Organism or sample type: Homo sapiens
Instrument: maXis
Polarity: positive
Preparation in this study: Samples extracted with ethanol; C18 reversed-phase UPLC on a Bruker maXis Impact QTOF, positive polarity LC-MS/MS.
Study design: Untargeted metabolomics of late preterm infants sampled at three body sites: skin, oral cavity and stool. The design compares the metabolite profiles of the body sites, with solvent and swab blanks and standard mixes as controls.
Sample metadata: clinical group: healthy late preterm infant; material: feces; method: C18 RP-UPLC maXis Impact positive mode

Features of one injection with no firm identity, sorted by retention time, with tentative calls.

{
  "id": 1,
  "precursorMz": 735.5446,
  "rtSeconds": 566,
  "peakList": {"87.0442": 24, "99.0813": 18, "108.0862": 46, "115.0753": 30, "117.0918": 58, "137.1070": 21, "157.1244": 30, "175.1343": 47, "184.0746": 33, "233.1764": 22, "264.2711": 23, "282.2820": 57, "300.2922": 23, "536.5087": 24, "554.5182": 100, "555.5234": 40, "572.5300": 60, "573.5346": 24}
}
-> Ion formula probably C42H76N2O6P+. This scan alone may not settle the call.
Annotated peaks: 87.0442: C4H7O2+; 99.0813: C6H11O+; 115.0753: C6H11O2+; 117.0918: C6H13O2+; 137.1070: C8H13N2+; 300.2922: C18H38NO2+

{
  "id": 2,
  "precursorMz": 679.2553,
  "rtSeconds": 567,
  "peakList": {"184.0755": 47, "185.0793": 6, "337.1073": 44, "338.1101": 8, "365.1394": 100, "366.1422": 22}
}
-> Ranked ion formulas (unconfirmed): C28H43N2O17+ 0.09.

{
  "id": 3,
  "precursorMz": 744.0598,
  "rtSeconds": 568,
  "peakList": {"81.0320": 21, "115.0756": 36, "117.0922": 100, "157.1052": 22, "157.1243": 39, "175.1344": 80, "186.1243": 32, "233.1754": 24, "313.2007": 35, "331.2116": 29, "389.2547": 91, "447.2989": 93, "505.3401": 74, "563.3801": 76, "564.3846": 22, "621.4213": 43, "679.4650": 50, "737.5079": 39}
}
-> Fragments with one fitting formula: 117.0922 C6H13O2+.

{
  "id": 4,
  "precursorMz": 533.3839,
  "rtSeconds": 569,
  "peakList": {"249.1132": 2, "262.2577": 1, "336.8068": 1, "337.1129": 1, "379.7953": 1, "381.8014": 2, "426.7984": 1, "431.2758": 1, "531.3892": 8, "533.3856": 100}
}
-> Ion formula probably C30H54NaO6+. Another ion of the same compound would help confirm this.

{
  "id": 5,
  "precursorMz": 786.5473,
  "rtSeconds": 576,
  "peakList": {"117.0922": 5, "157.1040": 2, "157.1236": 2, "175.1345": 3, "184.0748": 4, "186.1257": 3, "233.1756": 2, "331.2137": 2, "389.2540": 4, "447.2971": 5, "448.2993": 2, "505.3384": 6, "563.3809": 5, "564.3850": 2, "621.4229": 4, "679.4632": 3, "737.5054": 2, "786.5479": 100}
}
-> Ion formula probably C44H78NNaO7P+. Another ion of the same compound would help confirm this.
Annotated peaks: 117.0922: C6H13O2+; 157.1236: C9H17O2+; 175.1345: C9H19O3+; 186.1257: C11H17NNa+; 233.1756: C12H25O4+; 447.2971: C25H45NaO3P+; 679.4632: C37H69NaO7P+; 786.5479: C44H78NNaO7P+ (precursor)

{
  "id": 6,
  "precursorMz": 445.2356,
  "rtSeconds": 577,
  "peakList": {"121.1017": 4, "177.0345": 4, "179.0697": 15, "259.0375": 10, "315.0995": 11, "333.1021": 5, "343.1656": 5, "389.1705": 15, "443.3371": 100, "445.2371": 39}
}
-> Ion formula probably C20H39NaO7P+. Much of the strong signal is not assigned to this ion.

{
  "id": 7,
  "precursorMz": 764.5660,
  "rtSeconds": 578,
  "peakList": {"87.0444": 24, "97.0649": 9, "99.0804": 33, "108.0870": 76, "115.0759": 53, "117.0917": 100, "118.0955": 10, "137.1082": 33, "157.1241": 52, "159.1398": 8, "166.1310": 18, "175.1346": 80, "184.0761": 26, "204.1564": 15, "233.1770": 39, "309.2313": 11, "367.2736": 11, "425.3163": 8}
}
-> Tentatively the lipid PC O-36:6 (C44H78NO7P, [M+H]+). This scan alone may not settle the call.
Annotated peaks: 87.0444: C4H7O2+; 97.0649: C6H9O+; 99.0804: C6H11O+; 115.0759: C6H11O2+; 117.0917: C6H13O2+; 184.0761: C12H10NO+; 425.3163: C25H46O3P+

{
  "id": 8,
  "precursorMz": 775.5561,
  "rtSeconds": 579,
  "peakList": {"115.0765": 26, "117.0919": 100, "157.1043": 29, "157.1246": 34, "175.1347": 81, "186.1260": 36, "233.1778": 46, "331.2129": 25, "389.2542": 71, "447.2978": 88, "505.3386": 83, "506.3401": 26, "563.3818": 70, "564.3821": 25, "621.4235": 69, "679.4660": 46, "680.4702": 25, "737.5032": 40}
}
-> Fragments with one fitting formula: 115.0765 C6H11O2+.

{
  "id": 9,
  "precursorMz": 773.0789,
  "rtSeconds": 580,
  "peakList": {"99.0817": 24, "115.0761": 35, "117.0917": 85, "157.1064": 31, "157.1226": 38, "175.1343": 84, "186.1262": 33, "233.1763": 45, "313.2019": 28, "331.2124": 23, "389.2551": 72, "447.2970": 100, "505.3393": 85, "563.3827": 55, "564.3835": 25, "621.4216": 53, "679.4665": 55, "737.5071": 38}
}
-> Fragments with one fitting formula: 99.0817 C6H11O+.

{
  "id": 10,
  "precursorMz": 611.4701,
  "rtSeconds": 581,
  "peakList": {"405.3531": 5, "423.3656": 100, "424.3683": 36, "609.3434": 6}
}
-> Likely formula C39H62O5 ([M+H]+, ion C39H63O5+). Likely class: Prenol lipids.
Annotated peaks: 405.3531: C30H45+; 423.3656: C30H47O+

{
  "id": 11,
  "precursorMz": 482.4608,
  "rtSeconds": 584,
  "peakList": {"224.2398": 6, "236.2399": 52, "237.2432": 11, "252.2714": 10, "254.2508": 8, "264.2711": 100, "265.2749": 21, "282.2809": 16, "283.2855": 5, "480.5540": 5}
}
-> Ion formula probably C30H60NO3+. Another ion of the same compound would help confirm this.

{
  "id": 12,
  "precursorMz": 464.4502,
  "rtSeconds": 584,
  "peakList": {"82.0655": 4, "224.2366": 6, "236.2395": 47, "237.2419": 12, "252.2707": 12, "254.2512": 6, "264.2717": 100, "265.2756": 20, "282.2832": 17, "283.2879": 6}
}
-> Ion formula probably C30H58NO2+. This scan alone may not settle the call. Much of the strong signal is not assigned to this ion.

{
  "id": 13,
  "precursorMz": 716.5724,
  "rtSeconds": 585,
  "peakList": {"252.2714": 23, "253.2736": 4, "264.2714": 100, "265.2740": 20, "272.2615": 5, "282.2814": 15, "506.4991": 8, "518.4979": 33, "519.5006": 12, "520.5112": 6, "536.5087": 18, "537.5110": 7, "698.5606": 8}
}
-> The ion is C40H78NO9+. Much of the strong signal is not assigned to this ion.

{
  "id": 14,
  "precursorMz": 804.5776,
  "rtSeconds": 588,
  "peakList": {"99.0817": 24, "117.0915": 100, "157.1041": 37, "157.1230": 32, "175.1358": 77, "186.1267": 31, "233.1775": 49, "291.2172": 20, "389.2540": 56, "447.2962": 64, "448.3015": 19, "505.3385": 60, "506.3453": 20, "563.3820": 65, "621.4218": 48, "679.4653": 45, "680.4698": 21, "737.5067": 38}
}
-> Fragments with one fitting formula: 99.0817 C6H11O+.

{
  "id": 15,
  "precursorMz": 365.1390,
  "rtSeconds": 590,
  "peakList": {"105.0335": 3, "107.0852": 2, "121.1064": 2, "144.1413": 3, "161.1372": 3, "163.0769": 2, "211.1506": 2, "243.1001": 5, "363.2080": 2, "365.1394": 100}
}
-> Ion formula probably C20H22NaO5+. This scan alone may not settle the call.
Annotated peaks: 105.0335: C7H5O+; 107.0852: C8H11+; 163.0769: C10H11O2+; 365.1394: C20H22NaO5+ (precursor)

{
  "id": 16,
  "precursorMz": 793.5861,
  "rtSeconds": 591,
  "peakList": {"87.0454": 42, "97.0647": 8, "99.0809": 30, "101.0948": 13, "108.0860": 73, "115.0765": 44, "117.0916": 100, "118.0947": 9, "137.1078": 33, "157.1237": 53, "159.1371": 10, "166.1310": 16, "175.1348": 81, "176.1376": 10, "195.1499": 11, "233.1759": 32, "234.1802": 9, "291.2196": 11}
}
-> Fragments with one fitting formula: 157.1237 C9H17O2+, 137.1078 C8H13N2+, 115.0765 C6H11O2+, 87.0454 C4H7O2+.

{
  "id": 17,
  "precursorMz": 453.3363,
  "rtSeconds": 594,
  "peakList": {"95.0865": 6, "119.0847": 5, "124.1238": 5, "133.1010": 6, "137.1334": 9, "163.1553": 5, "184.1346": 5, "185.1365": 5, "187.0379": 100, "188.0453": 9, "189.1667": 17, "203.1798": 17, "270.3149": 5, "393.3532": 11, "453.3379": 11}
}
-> Ion formula probably C30H45O3+.
Annotated peaks: 95.0865: C7H11+; 119.0847: C9H11+; 133.1010: C10H13+; 137.1334: C10H17+; 187.0379: C11H7O3+; 203.1798: C15H23+; 453.3379: C30H45O3+ (precursor)

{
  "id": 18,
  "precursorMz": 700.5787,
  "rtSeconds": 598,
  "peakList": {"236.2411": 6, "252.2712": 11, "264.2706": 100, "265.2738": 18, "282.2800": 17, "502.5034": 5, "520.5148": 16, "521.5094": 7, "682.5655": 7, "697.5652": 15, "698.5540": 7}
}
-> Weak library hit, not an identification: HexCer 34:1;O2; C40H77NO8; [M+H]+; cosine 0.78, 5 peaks. Mass differences fit C6H12O6 to 520.5148.

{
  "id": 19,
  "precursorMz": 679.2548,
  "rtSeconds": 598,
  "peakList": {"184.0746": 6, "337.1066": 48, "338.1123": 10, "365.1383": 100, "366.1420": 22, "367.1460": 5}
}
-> Ranked ion formulas (unconfirmed): C33H43O15+ 0.18; C31H44NaO15+ 0.10; C40H39O10+ 0.08.

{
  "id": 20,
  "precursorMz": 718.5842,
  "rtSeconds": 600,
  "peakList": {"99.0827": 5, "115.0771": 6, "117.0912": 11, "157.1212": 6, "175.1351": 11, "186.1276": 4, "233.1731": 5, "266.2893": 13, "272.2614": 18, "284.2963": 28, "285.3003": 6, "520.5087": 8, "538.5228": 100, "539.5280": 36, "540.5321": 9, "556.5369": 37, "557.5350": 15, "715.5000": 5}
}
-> Tentatively the lipid HexCer 34:0;O3 (C40H79NO9, [M+H]+).
Annotated peaks: 117.0912: C6H13O2+; 157.1212: C9H17O2+; 186.1276: C13H16N+; 233.1731: C12H25O4+; 284.2963: C18H38NO+; 520.5087: C34H66NO2+; 538.5228: C34H68NO3+

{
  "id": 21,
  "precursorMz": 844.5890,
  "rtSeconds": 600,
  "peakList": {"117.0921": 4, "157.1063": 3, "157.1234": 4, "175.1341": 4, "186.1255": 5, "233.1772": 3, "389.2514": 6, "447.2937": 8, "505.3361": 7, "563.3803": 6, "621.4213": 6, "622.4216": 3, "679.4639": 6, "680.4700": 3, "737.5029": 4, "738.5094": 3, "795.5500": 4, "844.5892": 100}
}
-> Fragments with one fitting formula: 157.1234 C9H17O2+, 117.0921 C6H13O2+.

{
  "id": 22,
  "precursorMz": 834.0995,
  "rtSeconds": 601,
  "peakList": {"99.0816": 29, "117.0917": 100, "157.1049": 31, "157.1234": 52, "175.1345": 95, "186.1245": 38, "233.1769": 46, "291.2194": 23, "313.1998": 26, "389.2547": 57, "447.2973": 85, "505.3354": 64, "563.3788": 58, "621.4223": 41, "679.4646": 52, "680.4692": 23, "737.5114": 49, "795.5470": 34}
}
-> Fragments with one fitting formula: 157.1234 C9H17O2+, 99.0816 C6H11O+.

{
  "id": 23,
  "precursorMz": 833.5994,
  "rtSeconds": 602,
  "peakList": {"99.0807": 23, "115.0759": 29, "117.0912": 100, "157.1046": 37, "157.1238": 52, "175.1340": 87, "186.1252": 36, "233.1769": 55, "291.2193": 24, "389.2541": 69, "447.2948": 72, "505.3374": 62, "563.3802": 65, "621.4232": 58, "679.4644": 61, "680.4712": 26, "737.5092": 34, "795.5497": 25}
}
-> Fragments with one fitting formula: 157.1238 C9H17O2+.

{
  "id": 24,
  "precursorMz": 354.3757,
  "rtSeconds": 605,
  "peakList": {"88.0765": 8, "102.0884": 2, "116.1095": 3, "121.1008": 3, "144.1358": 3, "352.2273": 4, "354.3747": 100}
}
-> Ion formula probably C23H48NO+. This scan alone may not settle the call.

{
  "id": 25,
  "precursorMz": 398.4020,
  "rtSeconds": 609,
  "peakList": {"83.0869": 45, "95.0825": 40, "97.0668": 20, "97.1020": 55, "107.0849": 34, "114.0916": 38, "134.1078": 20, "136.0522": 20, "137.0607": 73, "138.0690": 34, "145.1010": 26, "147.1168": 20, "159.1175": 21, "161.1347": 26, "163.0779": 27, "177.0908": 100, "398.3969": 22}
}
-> The ion is C25H52NO2+. This scan alone may not settle the call.
